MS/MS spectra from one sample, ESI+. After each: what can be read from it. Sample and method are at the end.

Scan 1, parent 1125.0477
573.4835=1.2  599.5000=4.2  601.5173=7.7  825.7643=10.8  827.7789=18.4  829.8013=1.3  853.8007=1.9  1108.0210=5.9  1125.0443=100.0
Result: Ion formula probably C73H138NO6+. Retention time: 12.8 min.
Assigned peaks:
1125.0443 C73H138NO6+ precursor
1108.0210 C73H135O6+ (NH3 lost)
853.8007 C57H105O4+
829.8013 C55H105O4+
827.7789 C55H103O4+
825.7643 C55H101O4+

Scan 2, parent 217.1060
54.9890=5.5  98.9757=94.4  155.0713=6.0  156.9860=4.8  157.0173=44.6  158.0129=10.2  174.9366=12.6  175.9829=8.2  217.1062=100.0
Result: Ion formula probably C10H17O5+. The call may need more than this one scan. Some main peaks are unassigned, so the spectrum may be mixed. Retention time: 18.2 min.

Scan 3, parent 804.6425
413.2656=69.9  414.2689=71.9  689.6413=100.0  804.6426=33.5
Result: Ion formula probably C45H91NO8P+. Likely class: Glycerophospholipids. Retention time: 16.3 min.

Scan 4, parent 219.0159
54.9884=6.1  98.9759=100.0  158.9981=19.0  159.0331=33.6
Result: Reads as calcium adduct ion (CaC4H9N3O5+). Retention time: 18.0 min.

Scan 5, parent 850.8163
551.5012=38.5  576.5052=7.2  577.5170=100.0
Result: Ion formula probably C54H108NO5+. Retention time: 12.5 min.

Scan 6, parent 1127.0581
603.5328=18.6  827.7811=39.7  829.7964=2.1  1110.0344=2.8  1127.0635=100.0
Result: Ion formula probably C73H140NO6+. Retention time: 13.0 min.
Assigned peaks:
1127.0635 C73H140NO6+ precursor
1110.0344 C73H137O6+ (NH3 lost)
829.7964 C55H105O4+
827.7811 C55H103O4+

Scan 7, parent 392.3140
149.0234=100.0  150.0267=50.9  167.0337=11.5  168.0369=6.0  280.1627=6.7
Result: Ion formula probably C24H42NO3+. The call may need more than this one scan. Retention time: 13.4 min.
Assigned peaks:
149.0234 C8H5O3+

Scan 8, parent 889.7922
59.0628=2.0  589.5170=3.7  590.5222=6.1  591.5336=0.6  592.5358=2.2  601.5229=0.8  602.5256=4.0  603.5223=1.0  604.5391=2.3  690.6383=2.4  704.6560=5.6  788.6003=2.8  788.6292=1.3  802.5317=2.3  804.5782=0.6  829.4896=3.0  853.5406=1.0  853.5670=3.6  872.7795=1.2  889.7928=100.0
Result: Ion formula probably C55H105N2O6+. Another ion of the same compound would help confirm this. Retention time: 17.7 min.
Assigned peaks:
889.7928 C55H105N2O6+ precursor
704.6560 C45H86NO4+ (C10H19NO2 lost)
690.6383 C44H84NO4+ (C11H21NO2 lost)
603.5223 C38H69NO4+•
601.5229 C39H69O4+

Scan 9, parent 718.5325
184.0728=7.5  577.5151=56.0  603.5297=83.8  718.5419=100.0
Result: Ion formula C39H77NO8P+; adduct and structure open. Retention time: 11.8 min.

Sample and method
Sample origin: Mus musculus
Sample metadata: enos background: +/+; material: sciatic nerve; genotype: db/db; health: diabetic
Project: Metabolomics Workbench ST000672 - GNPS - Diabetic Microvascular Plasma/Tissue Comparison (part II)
